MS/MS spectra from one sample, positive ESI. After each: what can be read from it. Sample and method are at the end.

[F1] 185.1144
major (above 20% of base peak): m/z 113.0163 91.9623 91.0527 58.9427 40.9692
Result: Likely inorganic or metal-containing ion. A better scan would help confirm this. Retention 5.8 min.

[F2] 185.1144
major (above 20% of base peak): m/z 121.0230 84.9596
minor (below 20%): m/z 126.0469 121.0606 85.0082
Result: Likely inorganic or metal-containing ion. A better scan would help confirm this. Retention 5.8 min.

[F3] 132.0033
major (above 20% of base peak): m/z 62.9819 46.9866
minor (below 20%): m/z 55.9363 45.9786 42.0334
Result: Likely inorganic or metal-containing ion. Retention 5.8 min.

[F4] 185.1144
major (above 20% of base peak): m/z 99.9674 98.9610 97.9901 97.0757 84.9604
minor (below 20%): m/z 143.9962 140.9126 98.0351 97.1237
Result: Likely inorganic or metal-containing ion. A better scan would help confirm this. Retention 5.8 min.

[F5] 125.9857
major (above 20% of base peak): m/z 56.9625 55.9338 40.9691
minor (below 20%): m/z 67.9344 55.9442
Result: Likely inorganic or metal-containing ion. Retention 5.8 min.

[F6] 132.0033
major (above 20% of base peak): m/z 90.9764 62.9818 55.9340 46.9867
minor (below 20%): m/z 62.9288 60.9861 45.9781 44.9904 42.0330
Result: Likely inorganic or metal-containing ion. Retention 5.8 min.

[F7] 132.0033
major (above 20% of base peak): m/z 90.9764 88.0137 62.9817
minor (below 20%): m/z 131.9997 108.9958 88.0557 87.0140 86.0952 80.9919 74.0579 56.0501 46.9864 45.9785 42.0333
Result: Likely salt cluster ion: C3H4NO2Na2+. A better scan would help confirm this. Retention 5.8 min.

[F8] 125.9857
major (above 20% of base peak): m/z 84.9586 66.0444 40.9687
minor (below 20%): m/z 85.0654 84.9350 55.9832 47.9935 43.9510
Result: Likely inorganic or metal-containing ion. A better scan would help confirm this. Retention 5.8 min.

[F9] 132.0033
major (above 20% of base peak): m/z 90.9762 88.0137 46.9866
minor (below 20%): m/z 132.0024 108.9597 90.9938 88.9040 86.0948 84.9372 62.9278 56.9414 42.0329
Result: Likely salt cluster ion: C3H4NO2Na2+. A better scan would help confirm this. Retention 5.8 min.

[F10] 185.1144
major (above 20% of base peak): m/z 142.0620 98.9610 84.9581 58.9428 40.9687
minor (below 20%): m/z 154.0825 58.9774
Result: Likely inorganic or metal-containing ion. A better scan would help confirm this. Retention 5.8 min.

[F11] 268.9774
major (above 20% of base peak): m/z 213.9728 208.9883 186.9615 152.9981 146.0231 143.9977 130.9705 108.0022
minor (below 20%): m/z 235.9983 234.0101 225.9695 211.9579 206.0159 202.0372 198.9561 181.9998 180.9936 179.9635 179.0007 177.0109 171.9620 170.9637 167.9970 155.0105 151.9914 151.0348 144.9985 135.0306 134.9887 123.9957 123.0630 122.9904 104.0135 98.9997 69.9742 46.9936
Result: Formula candidates: C10H6ClN2O3S+, score 0.35. Retention 5.8 min.

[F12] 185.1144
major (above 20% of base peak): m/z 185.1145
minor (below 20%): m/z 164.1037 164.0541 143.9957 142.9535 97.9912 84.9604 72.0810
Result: Likely inorganic or metal-containing ion. A better scan would help confirm this. Retention 5.8 min.

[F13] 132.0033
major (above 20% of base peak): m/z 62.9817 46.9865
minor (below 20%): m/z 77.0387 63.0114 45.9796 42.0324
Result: Likely inorganic or metal-containing ion. Retention 5.8 min.

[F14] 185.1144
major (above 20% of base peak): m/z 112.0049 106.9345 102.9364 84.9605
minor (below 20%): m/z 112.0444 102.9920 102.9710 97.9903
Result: Likely inorganic or metal-containing ion. A better scan would help confirm this. Retention 5.8 min.

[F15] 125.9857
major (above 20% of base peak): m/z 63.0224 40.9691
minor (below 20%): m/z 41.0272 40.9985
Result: Likely inorganic or metal-containing ion. A better scan would help confirm this. Retention 5.8 min.

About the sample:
Organism or sample type: Aspergillus section Flavi
Instrument: Agilent Quadrupole Time-of-Flight LC/MS
Time: 7 days
Material: agar culture plugs
Extract: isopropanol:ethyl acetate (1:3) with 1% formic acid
Medium: Czapek yeast agar (CYA)
Title: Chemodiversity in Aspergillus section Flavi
